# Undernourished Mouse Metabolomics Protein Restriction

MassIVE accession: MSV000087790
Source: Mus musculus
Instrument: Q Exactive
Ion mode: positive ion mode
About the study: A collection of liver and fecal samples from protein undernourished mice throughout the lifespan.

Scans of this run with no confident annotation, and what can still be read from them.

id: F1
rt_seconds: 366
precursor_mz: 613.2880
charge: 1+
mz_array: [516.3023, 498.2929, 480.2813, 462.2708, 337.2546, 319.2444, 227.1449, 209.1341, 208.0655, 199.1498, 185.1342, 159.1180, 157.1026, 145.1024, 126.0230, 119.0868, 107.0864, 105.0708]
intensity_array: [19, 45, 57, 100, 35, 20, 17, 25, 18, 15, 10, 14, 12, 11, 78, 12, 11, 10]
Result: Tentatively 3-Sulfocholyltaurine, CC(CCC(=O)NCCS(=O)(=O)O)C1CCC2C3C(O)CC4CC(OS(=O)(=O)O)CCC4(C)C3CC(O)C12C or a related isomer (C26H45NO10S2, [M+NH4]+). Class: Steroids and steroid derivatives. Estimated probability 0.52.
Peak formulas, by exact mass: 105.0708 C8H9+; 107.0864 C8H11+; 119.0868 C9H11+; 126.0230 C2H8NO3S+; 145.1024 C11H13+; 157.1026 C12H13+; 159.1180 C12H15+; 208.0655 C7H14NO4S+; 498.2929 C23H48NO6S2+; 516.3023 C26H46NO7S+ (H3NO3S lost)
Ranked candidates for C26H45NO10S2 [M+NH4]+: 3-Sulfocholyltaurine, CC(CCC(=O)NCCS(=O)(=O)O)C1CCC2C3C(O)CC4CC(OS(=O)(=O)O)CCC4(C)C3CC(O)C12C 0.26; CC(CCC(=O)NCCS(=O)(=O)O)C1CCC2C3C(OS(=O)(=O)O)CC4CC(O)CCC4(C)C3CC(O)C12C 0.16; something else 0.58

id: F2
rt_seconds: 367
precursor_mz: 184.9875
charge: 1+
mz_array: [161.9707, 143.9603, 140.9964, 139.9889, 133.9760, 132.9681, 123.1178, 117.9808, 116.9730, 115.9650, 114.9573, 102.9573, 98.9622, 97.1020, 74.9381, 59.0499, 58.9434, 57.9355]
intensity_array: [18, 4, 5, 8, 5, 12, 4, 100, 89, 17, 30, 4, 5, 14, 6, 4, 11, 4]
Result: Likely inorganic or metal-containing ion. Estimated probability 0.80.

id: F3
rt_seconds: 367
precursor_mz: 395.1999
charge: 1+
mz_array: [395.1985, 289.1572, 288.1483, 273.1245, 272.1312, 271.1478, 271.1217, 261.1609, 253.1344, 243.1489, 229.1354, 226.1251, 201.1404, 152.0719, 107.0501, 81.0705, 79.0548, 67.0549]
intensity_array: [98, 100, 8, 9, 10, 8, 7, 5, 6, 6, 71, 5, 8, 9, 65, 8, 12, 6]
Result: Ion formula probably C20H31N2O4S+. Estimated probability 0.73.
Peak formulas, by exact mass: 67.0549 C5H7+; 79.0548 C6H7+; 81.0705 C6H9+; 107.0501 C7H7O+; 152.0719 C8H10NO2+; 243.1489 C15H19N2O+; 395.1985 C20H31N2O4S+ precursor

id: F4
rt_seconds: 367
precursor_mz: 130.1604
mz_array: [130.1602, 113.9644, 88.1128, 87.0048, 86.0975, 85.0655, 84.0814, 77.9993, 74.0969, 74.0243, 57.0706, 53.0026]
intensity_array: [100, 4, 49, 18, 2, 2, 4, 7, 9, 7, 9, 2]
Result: Ion formula probably C8H20N+. A better scan would help confirm this. Estimated probability 0.67.
Peak formulas, by exact mass: 57.0706 C4H9+ (C4H11N lost); 74.0969 C4H12N+ (C4H8 lost); 88.1128 C5H14N+ (C3H6 lost); 130.1602 C8H20N+ precursor

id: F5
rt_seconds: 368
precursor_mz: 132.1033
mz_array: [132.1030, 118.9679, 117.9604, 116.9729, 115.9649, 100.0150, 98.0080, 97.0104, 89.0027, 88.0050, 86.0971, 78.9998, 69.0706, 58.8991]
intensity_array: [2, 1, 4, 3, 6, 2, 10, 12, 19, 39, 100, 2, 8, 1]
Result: Ion formula probably C6H14NO2+. A better scan would help confirm this. Estimated probability 0.62.
Peak formulas, by exact mass: 69.0706 C5H9+ (CH5NO2 lost); 86.0971 C5H12N+ (CH2O2 lost); 132.1030 C6H14NO2+ precursor
Ranked candidates for C6H13NO2 [M+H]+: Leucine, CC(C)CC(N)C(=O)O 0.07; Isoleucine, CCC(C)C(N)C(=O)O 0.03; something else 0.90

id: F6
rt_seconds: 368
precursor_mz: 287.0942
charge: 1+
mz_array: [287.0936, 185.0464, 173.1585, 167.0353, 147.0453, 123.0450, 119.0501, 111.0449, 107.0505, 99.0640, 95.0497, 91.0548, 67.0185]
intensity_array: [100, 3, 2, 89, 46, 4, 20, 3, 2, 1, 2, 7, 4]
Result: Ion formula probably C16H15O5+. May be an in-source fragment. Estimated probability 0.55.
Peak formulas, by exact mass: 67.0185 C4H3O+; 91.0548 C7H7+; 119.0501 C8H7O+; 147.0453 C9H7O2+; 167.0353 C8H7O4+; 287.0936 C16H15O5+ precursor

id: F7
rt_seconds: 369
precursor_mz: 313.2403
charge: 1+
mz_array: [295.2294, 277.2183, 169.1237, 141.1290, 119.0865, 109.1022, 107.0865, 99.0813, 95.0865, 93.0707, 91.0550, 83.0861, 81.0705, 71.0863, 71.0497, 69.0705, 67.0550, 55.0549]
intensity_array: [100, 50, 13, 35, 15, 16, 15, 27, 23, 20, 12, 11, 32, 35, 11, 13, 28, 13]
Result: Ion formula probably C18H33O4+. A better scan would help confirm this. Estimated probability 0.81.
Peak formulas, by exact mass: 55.0549 C4H7+; 67.0550 C5H7+; 69.0705 C5H9+; 71.0497 C4H7O+; 71.0863 C5H11+; 81.0705 C6H9+; 83.0861 C6H11+; 91.0550 C7H7+; 93.0707 C7H9+; 95.0865 C7H11+; 99.0813 C6H11O+; 107.0865 C8H11+; 109.1022 C8H13+; 119.0865 C9H11+; 141.1290 C9H17O+; 169.1237 C10H17O2+; 277.2183 C18H29O2+ (2 H2O lost); 295.2294 C18H31O3+ (H2O lost)
Ranked candidates for C18H32O4 [M+H]+: CCCCCC(=O)CCCC(=O)CCCCCCCC(=O)O (in silico) 0.06; something else 0.94

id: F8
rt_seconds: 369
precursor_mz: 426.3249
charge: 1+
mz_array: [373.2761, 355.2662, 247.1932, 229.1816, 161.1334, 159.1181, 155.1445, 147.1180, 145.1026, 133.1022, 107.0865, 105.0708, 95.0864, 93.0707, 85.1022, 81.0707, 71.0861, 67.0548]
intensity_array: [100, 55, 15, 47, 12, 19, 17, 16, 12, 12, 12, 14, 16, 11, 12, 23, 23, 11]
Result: C24H44NO5+; most likely C24H40O5 as [M+NH4]+. No structure assigned. Class: Steroids and steroid derivatives. A better scan would help confirm this. Estimated probability 0.89.
Peak formulas, by exact mass: 67.0548 C5H7+; 71.0861 C5H11+; 81.0707 C6H9+; 85.1022 C6H13+; 93.0707 C7H9+; 95.0864 C7H11+; 105.0708 C8H9+; 107.0865 C8H11+; 133.1022 C10H13+; 145.1026 C11H13+; 147.1180 C11H15+; 155.1445 C10H19O+; 159.1181 C12H15+; 161.1334 C12H17+; 229.1816 C13H25O3+; 355.2662 C24H35O2+ (H9NO3 lost); 373.2761 C24H37O3+ (2 H2O + NH3 lost)

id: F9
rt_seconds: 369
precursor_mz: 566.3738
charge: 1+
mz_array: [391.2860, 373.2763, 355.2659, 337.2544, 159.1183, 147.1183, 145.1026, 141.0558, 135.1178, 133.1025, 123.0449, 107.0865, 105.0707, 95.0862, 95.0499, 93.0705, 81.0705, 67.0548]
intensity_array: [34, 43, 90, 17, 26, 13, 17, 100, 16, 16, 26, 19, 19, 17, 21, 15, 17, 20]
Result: C31H52NO8+; most likely C31H48O8 as [M+NH4]+. No structure assigned. A better scan would help confirm this. Estimated probability 0.72.
Peak formulas, by exact mass: 67.0548 C5H7+; 81.0705 C6H9+; 93.0705 C7H9+; 95.0499 C6H7O+; 95.0862 C7H11+; 105.0707 C8H9+; 107.0865 C8H11+; 123.0449 C7H7O2+; 133.1025 C10H13+; 135.1178 C10H15+; 141.0558 C7H9O3+; 145.1026 C11H13+; 147.1183 C11H15+; 159.1183 C12H15+; 355.2659 C24H35O2+; 373.2763 C24H37O3+; 391.2860 C24H39O4+

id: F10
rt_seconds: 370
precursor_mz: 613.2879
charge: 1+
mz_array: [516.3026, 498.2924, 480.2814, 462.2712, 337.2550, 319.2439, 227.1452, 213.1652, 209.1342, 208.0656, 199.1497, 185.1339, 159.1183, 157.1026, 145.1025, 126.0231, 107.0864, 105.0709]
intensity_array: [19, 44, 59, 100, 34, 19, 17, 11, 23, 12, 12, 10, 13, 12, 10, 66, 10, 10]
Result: Tentatively 3-Sulfocholyltaurine, CC(CCC(=O)NCCS(=O)(=O)O)C1CCC2C3C(O)CC4CC(OS(=O)(=O)O)CCC4(C)C3CC(O)C12C or a related isomer (C26H45NO10S2, [M+NH4]+). Class: Steroids and steroid derivatives. Estimated probability 0.52.
Peak formulas, by exact mass: 105.0709 C8H9+; 107.0864 C8H11+; 126.0231 C2H8NO3S+; 145.1025 C11H13+; 157.1026 C12H13+; 159.1183 C12H15+; 185.1339 C14H17+; 208.0656 C7H14NO4S+; 498.2924 C23H48NO6S2+; 516.3026 C26H46NO7S+ (H3NO3S lost)
Ranked candidates for C26H45NO10S2 [M+NH4]+: 3-Sulfocholyltaurine, CC(CCC(=O)NCCS(=O)(=O)O)C1CCC2C3C(O)CC4CC(OS(=O)(=O)O)CCC4(C)C3CC(O)C12C 0.26; CC(CCC(=O)NCCS(=O)(=O)O)C1CCC2C3C(OS(=O)(=O)O)CC4CC(O)CCC4(C)C3CC(O)C12C 0.16; something else 0.58

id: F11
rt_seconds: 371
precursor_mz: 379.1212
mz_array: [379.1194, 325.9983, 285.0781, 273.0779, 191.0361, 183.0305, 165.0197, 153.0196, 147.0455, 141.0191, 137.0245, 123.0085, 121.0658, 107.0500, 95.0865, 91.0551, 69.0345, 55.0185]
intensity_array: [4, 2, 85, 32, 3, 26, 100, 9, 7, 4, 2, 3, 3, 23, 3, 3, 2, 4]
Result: C22H19O6+; most likely C22H18O6 as [M+H]+. No structure assigned. A better scan would help confirm this. Estimated probability 0.87.
Peak formulas, by exact mass: 107.0500 C7H7O+; 147.0455 C9H7O2+; 153.0196 C7H5O4+; 165.0197 C8H5O4+; 183.0305 C8H7O5+; 273.0779 C15H13O5+; 285.0781 C16H13O5+ (C6H6O lost); 379.1194 C22H19O6+ precursor
Ranked candidates for C22H18O6 [M+H]+: Phelligrin A, O=C1CC(c2ccc(O)cc2)Oc2cc(O)c(Cc3ccccc3O)c(O)c21 0.13; O=C1CC(c2ccc(O)cc2)Oc2c(Cc3ccc(O)cc3)c(O)cc(O)c21 0.04; O=C1CC(c2ccc(O)cc2)Oc2c(Cc3ccccc3O)c(O)cc(O)c21 (in silico) 0.03; something else 0.80

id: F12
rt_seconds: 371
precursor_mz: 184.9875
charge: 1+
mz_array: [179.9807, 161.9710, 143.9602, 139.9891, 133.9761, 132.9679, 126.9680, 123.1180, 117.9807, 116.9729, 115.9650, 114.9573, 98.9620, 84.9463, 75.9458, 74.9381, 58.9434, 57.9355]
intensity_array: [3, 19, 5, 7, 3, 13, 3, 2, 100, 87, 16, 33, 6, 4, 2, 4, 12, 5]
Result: Likely inorganic or metal-containing ion. Estimated probability 0.80.

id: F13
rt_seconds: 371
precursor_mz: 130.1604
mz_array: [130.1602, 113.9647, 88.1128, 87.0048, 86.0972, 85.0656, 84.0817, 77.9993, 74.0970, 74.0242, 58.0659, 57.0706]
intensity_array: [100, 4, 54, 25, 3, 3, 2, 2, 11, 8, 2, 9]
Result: Ion formula probably C8H20N+. A better scan would help confirm this. Estimated probability 0.73.
Peak formulas, by exact mass: 57.0706 C4H9+ (C4H11N lost); 74.0970 C4H12N+ (C4H8 lost); 86.0972 C5H12N+ (C3H8 lost); 88.1128 C5H14N+ (C3H6 lost); 130.1602 C8H20N+ precursor

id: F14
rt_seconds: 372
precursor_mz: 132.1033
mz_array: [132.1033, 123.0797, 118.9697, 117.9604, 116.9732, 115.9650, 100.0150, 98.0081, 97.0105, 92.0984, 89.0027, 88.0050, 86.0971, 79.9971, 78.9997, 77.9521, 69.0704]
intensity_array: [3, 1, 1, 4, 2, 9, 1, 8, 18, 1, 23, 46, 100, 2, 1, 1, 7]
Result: Ion formula probably C6H14NO2+. A better scan would help confirm this. Estimated probability 0.67.
Peak formulas, by exact mass: 69.0704 C5H9+ (CH5NO2 lost); 86.0971 C5H12N+ (CH2O2 lost); 132.1033 C6H14NO2+ precursor
Ranked candidates for C6H13NO2 [M+H]+: Leucine, CC(C)CC(N)C(=O)O 0.08; Isoleucine, CCC(C)C(N)C(=O)O 0.04; Norleucine, CCCCC(N)C(=O)O 0.03; something else 0.85

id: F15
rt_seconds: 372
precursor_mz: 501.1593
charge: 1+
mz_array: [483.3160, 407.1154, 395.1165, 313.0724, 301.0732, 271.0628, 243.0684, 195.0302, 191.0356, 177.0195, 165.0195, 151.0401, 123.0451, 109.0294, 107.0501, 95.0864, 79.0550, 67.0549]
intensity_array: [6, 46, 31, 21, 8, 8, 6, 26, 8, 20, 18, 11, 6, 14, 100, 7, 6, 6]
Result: C29H25O8+; most likely C29H24O8 as [M+H]+. No structure assigned. A better scan would help confirm this. Estimated probability 0.84.
Peak formulas, by exact mass: 67.0549 C5H7+; 79.0550 C6H7+; 95.0864 C7H11+; 107.0501 C7H7O+; 109.0294 C6H5O2+; 123.0451 C7H7O2+; 151.0401 C8H7O3+; 165.0195 C8H5O4+; 177.0195 C9H5O4+; 191.0356 C10H7O4+; 195.0302 C9H7O5+; 243.0684 C14H11O4+; 271.0628 C15H11O5+; 301.0732 C16H13O6+; 313.0724 C17H13O6+; 395.1165 C22H19O7+; 407.1154 C23H19O7+ (C6H6O lost)
Ranked candidates for C29H24O8 [M+H]+: gericudranin D, O=C1c2c(O)c(Cc3ccc(O)cc3)c(O)c(Cc3ccc(O)cc3)c2OC(c2ccc(O)cc2)C1O 0.11; something else 0.89

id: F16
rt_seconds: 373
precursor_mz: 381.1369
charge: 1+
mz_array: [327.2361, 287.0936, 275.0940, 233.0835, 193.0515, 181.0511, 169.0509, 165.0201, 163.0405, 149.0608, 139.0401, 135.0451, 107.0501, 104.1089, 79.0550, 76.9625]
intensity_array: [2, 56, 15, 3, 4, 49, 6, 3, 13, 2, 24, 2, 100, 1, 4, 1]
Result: C22H21O6+; most likely C22H20O6 as [M+H]+. No structure assigned. A better scan would help confirm this. Estimated probability 0.89.
Peak formulas, by exact mass: 79.0550 C6H7+; 107.0501 C7H7O+; 139.0401 C7H7O3+; 163.0405 C9H7O3+; 169.0509 C8H9O4+; 181.0511 C9H9O4+; 193.0515 C10H9O4+; 275.0940 C15H15O5+; 287.0936 C16H15O5+ (C6H6O lost)
Ranked candidates for C22H20O6 [M+H]+: O=C(CCc1ccc(O)cc1)c1c(O)cc(O)c(Cc2ccccc2O)c1O (in silico) 0.14; CC(=O)c1c(O)c(Cc2ccccc2O)c(O)c(Cc2ccccc2O)c1O 0.03; something else 0.83

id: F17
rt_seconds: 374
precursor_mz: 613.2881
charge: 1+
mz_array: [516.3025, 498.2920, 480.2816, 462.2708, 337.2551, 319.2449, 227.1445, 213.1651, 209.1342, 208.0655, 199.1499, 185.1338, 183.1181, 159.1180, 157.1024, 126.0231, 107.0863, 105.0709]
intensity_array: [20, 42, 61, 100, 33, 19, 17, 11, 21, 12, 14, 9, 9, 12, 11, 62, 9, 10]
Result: Tentatively 3-Sulfocholyltaurine, CC(CCC(=O)NCCS(=O)(=O)O)C1CCC2C3C(O)CC4CC(OS(=O)(=O)O)CCC4(C)C3CC(O)C12C or a related isomer (C26H45NO10S2, [M+NH4]+). Class: Steroids and steroid derivatives. Estimated probability 0.52.
Peak formulas, by exact mass: 105.0709 C8H9+; 107.0863 C8H11+; 126.0231 C2H8NO3S+; 157.1024 C12H13+; 159.1180 C12H15+; 183.1181 C14H15+; 185.1338 C14H17+; 208.0655 C7H14NO4S+; 498.2920 C23H48NO6S2+; 516.3025 C26H46NO7S+ (H3NO3S lost)
Ranked candidates for C26H45NO10S2 [M+NH4]+: 3-Sulfocholyltaurine, CC(CCC(=O)NCCS(=O)(=O)O)C1CCC2C3C(O)CC4CC(OS(=O)(=O)O)CCC4(C)C3CC(O)C12C 0.26; CC(CCC(=O)NCCS(=O)(=O)O)C1CCC2C3C(OS(=O)(=O)O)CC4CC(O)CCC4(C)C3CC(O)C12C 0.16; something else 0.58

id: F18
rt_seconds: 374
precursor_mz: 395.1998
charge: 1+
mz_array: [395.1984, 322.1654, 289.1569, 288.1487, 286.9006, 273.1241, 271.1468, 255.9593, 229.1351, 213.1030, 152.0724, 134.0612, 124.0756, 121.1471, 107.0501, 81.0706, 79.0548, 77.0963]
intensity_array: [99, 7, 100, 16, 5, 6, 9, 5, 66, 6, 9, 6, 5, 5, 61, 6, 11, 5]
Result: Ion formula probably C20H31N2O4S+. A better scan would help confirm this. Estimated probability 0.69.
Peak formulas, by exact mass: 79.0548 C6H7+; 81.0706 C6H9+; 107.0501 C7H7O+; 124.0756 C7H10NO+; 134.0612 C8H8NO+; 213.1030 C13H13N2O+; 395.1984 C20H31N2O4S+ precursor

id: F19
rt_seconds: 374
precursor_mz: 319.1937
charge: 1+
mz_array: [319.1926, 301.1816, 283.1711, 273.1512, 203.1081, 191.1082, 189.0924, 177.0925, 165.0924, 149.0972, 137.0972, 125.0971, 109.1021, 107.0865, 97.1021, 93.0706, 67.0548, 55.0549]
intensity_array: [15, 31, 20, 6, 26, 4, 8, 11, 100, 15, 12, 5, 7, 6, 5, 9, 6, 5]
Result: Ion formula probably C19H27O4+. A better scan would help confirm this. Estimated probability 0.81.
Peak formulas, by exact mass: 55.0549 C4H7+; 67.0548 C5H7+; 93.0706 C7H9+; 97.1021 C7H13+; 107.0865 C8H11+; 109.1021 C8H13+; 125.0971 C8H13O+; 137.0972 C9H13O+; 149.0972 C10H13O+; 165.0924 C10H13O2+; 177.0925 C11H13O2+; 189.0924 C12H13O2+; 191.1082 C12H15O2+; 203.1081 C13H15O2+; 273.1512 C17H21O3+ (C2H6O lost); 283.1711 C19H23O2+ (2 H2O lost); 301.1816 C19H25O3+ (H2O lost); 319.1926 C19H27O4+ precursor

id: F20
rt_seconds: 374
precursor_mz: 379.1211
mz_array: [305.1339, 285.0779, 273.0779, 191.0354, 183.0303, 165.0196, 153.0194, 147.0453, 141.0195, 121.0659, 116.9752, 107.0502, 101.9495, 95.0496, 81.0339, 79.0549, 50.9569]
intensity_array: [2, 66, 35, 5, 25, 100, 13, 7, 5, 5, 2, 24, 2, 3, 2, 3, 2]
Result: C22H19O6+; most likely C22H18O6 as [M+H]+. No structure assigned. A better scan would help confirm this. Estimated probability 0.82.
Peak formulas, by exact mass: 107.0502 C7H7O+; 121.0659 C8H9O+; 141.0195 C6H5O4+; 147.0453 C9H7O2+; 153.0194 C7H5O4+; 165.0196 C8H5O4+; 183.0303 C8H7O5+; 191.0354 C10H7O4+; 273.0779 C15H13O5+; 285.0779 C16H13O5+ (C6H6O lost)
Ranked candidates for C22H18O6 [M+H]+: Phelligrin A, O=C1CC(c2ccc(O)cc2)Oc2cc(O)c(Cc3ccccc3O)c(O)c21 0.13; O=C1CC(c2ccc(O)cc2)Oc2c(Cc3ccc(O)cc3)c(O)cc(O)c21 0.04; O=C1CC(c2ccc(O)cc2)Oc2c(Cc3ccccc3O)c(O)cc(O)c21 (in silico) 0.03; something else 0.80

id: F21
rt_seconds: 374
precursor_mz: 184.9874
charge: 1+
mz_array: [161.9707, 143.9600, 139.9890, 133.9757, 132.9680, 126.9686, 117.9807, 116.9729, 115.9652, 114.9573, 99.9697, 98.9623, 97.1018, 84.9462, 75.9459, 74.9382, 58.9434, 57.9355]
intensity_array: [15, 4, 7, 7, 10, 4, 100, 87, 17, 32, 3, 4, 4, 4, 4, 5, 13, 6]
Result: Likely inorganic or metal-containing ion. Estimated probability 0.80.

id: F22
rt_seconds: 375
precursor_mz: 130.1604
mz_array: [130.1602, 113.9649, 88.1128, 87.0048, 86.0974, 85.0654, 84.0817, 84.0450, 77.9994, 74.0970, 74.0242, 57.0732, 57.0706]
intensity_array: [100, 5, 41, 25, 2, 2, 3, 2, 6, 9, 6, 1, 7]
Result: Ion formula probably C8H20N+. A better scan would help confirm this. Estimated probability 0.81.
Peak formulas, by exact mass: 57.0706 C4H9+ (C4H11N lost); 74.0970 C4H12N+ (C4H8 lost); 86.0974 C5H12N+ (C3H8 lost); 88.1128 C5H14N+ (C3H6 lost); 130.1602 C8H20N+ precursor

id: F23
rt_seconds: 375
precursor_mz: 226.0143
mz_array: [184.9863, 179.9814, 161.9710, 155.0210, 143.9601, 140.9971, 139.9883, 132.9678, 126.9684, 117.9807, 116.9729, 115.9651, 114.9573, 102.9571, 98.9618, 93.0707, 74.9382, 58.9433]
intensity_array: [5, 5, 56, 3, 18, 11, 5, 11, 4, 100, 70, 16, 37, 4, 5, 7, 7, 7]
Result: Likely inorganic or metal-containing ion. Estimated probability 0.80.

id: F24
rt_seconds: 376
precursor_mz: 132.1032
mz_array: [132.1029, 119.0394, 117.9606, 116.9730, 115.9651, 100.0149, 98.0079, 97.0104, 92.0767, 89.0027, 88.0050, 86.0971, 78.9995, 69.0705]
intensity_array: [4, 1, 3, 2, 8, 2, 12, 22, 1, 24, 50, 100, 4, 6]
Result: Ion formula probably C6H14NO2+. A better scan would help confirm this. Much of the strong signal is not assigned to this ion.

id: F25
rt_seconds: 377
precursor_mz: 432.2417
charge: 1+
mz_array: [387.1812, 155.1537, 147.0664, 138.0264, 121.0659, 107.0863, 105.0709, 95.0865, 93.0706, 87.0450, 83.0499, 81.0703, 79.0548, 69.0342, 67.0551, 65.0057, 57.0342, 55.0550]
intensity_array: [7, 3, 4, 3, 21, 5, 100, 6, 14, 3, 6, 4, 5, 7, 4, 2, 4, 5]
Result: Ion formula probably C24H34NO6+. Estimated probability 0.85.
Peak formulas, by exact mass: 55.0550 C4H7+; 57.0342 C3H5O+; 69.0342 C4H5O+; 79.0548 C6H7+; 81.0703 C6H9+; 83.0499 C5H7O+; 93.0706 C7H9+; 95.0865 C7H11+; 105.0709 C8H9+; 107.0863 C8H11+; 121.0659 C8H9O+; 147.0664 C6H11O4+; 387.1812 C22H27O6+ (C2H7N lost)
